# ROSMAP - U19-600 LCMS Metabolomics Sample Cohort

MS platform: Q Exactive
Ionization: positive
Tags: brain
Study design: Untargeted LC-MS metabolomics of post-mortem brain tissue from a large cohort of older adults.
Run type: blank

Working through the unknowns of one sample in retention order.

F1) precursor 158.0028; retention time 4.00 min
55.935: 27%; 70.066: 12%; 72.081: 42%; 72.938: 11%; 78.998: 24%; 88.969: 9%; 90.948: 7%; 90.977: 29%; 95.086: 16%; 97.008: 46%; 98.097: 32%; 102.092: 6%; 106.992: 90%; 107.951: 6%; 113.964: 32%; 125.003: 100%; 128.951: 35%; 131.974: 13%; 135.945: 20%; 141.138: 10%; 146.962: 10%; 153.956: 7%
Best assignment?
Unassigned.

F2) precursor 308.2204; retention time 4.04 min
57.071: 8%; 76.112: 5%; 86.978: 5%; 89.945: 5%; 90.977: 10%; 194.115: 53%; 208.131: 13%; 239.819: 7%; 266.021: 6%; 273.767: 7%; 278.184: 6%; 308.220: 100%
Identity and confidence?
C16H31NNaO3+; most likely C16H31NO3 as [M+Na]+. No structure assigned. A better scan would help confirm this.
Peak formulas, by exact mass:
  57.071: C4H9+
  194.115: C9H17NNaO2+
  208.131: C10H19NNaO2+
  308.220: precursor
Structure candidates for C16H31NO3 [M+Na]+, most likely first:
  24% Gly-C14:0, CCCCCCCCCCCCCC(=O)NCC(=O)O
  76% not listed

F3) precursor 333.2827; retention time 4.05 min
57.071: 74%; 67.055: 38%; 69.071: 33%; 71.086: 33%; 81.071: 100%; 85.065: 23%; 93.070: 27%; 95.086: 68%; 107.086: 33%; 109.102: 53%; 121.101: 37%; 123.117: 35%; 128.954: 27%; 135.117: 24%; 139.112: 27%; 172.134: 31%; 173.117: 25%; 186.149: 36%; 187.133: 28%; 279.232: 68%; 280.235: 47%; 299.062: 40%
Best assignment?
Best ion formula, uncertain: C18H38NO4+. What was isolated is the M+1 isotope of that ion.

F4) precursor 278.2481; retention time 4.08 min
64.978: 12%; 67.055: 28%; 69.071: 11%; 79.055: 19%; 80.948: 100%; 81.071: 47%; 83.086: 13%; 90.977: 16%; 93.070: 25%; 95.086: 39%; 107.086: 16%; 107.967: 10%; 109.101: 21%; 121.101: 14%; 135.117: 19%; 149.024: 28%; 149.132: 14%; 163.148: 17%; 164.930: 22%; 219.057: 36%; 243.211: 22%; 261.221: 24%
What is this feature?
Best ion formula, uncertain: C18H32NO+.
Peak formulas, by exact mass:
  67.055: C5H7+
  69.071: C5H9+
  79.055: C6H7+
  81.071: C6H9+
  83.086: C6H11+
  93.070: C7H9+
  95.086: C7H11+
  107.086: C8H11+
  109.101: C8H13+
  121.101: C9H13+
  135.117: C10H15+
  149.132: C11H17+
  163.148: C12H19+
  243.211: C18H27+ (loss of H2O + NH3)
  261.221: C18H29O+ (loss of NH3)

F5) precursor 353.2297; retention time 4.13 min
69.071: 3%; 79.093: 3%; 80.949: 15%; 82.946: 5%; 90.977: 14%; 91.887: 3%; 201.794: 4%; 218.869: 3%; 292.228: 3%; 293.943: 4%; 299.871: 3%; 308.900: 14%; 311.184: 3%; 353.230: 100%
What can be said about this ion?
The ion is C18H34NaO5+. This ion alone may not settle the call.

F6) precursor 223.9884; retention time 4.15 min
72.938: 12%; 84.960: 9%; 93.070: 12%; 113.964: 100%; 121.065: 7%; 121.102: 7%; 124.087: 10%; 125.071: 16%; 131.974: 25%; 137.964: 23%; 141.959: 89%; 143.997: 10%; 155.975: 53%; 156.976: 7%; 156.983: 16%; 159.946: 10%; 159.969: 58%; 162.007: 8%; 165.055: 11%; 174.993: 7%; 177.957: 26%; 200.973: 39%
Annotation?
Reads as inorganic or metal-containing ion.

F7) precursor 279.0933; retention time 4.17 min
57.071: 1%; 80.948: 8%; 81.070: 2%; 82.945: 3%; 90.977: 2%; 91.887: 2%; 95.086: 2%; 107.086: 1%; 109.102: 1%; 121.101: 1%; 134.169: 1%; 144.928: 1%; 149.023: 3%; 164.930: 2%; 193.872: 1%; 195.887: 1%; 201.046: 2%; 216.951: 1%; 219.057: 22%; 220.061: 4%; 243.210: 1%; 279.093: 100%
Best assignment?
Best ion formula, uncertain: C18H16OP+.

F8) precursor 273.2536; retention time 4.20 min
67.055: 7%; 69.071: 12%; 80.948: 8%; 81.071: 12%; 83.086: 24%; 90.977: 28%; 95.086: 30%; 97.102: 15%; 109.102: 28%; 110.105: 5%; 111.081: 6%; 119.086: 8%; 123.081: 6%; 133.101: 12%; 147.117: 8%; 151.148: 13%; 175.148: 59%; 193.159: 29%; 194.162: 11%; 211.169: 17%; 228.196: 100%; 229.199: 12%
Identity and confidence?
Mass differences fit C2H7N to 228.196. Tentative formulas, best first: C15H33N2O2+ 0.26.

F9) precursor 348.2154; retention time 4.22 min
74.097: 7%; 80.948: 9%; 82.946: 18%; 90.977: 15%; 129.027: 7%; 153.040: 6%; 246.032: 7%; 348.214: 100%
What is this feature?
Best ion formula, uncertain: C18H31NNaO4+. A better scan would help confirm this.

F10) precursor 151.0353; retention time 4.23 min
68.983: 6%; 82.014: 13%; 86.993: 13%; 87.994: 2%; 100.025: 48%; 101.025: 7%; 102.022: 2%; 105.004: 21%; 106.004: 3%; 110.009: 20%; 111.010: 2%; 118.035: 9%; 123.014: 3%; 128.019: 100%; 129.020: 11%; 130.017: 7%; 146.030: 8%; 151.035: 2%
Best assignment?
Reads as magnesium adduct ion (MgC5H7N2O2+).

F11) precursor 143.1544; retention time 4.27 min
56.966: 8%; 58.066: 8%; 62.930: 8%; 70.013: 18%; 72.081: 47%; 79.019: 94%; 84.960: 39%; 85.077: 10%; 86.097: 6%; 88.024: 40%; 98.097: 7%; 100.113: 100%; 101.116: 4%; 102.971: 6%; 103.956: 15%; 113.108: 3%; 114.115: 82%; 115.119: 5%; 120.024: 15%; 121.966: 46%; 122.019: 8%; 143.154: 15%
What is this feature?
C8H19N2+; most likely C8H18N2 as [M+H]+. No structure assigned. Much of the strong signal is not assigned to this ion.

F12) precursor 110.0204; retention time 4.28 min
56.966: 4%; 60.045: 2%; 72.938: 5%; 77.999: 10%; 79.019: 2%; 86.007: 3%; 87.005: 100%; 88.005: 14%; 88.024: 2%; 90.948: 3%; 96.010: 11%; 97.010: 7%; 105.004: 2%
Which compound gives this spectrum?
Reads as magnesium adduct ion (MgC2H4N3O+). A better scan would help confirm this.

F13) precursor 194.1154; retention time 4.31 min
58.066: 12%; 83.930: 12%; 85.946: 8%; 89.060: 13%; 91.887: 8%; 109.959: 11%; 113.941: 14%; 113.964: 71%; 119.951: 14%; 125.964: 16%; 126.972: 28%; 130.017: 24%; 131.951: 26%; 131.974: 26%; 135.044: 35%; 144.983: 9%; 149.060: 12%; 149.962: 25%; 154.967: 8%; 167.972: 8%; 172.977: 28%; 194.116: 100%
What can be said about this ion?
Reads as inorganic or metal-containing ion. A better scan would help confirm this.

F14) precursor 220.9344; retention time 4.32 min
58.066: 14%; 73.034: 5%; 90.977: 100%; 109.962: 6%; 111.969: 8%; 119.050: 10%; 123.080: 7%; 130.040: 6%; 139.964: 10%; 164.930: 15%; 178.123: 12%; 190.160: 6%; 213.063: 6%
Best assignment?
Reads as inorganic or metal-containing ion.

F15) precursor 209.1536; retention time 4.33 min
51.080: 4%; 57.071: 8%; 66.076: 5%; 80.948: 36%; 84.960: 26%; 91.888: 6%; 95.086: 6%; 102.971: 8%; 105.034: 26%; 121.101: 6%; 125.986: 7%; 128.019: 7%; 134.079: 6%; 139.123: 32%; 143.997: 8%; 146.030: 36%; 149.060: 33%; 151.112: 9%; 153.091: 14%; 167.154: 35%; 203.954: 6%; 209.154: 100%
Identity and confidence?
Best ion formula, uncertain: C13H21O2+. A better scan would help confirm this. Much of the strong signal is not assigned to this ion.

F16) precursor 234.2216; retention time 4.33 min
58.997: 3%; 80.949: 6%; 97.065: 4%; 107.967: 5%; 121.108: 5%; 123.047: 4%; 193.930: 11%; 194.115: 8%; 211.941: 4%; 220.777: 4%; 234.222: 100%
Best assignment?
Best ion formula, uncertain: C16H28N+. A better scan would help confirm this.

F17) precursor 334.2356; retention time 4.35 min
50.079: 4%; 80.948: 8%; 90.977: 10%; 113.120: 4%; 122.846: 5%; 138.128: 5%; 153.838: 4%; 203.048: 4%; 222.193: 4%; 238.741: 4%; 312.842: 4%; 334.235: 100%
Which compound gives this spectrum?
Best ion formula, uncertain: C18H33NNaO3+. A better scan would help confirm this.

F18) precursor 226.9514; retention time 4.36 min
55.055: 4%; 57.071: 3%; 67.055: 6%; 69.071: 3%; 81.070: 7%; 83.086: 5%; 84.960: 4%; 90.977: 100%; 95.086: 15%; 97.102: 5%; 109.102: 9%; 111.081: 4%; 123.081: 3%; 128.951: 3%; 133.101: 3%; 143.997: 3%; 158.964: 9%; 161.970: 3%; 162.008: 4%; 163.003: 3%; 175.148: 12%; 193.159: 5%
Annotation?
Reads as salt cluster ion (C3HO4F3Na3+). A better scan would help confirm this.

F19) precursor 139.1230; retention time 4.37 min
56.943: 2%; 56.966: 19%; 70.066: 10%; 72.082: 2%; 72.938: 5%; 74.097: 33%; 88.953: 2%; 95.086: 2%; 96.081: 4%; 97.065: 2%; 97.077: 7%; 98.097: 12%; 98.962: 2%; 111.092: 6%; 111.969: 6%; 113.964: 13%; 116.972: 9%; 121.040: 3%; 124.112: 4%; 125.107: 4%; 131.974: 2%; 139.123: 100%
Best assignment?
Best ion formula, uncertain: C8H15N2+. The call may need more than this one scan.
Peak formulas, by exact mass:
  70.066: C4H8N+ (loss of C4H7N)
  72.082: C4H10N+ (loss of C4H5N)
  74.097: C4H12N+ (loss of C4H3N)
  95.086: C7H11+ (loss of CH4N2)
  96.081: C6H10N+ (loss of C2H5N)
  97.077: C5H9N2+ (loss of C3H6)
  98.097: C6H12N+ (loss of C2H3N)
  111.092: C6H11N2+ (loss of C2H4)
  125.107: C7H13N2+ (loss of CH2)
  139.123: precursor

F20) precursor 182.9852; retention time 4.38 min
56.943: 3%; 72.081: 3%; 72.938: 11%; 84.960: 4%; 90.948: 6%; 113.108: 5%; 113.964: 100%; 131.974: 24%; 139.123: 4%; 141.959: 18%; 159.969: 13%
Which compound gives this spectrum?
Reads as inorganic or metal-containing ion.

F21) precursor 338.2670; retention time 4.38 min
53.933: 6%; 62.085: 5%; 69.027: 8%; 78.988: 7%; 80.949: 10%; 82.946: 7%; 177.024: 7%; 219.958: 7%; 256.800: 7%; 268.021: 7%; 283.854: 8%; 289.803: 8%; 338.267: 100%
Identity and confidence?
The ion is C18H37NNaO3+. This ion alone may not settle the call.

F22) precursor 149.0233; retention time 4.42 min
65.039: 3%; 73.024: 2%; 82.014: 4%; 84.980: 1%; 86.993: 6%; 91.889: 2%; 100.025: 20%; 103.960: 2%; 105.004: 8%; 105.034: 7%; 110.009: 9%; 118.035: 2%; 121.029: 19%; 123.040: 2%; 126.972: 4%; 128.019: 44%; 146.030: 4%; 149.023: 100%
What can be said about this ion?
The ion is C8H5O3+. May be an in-source fragment.
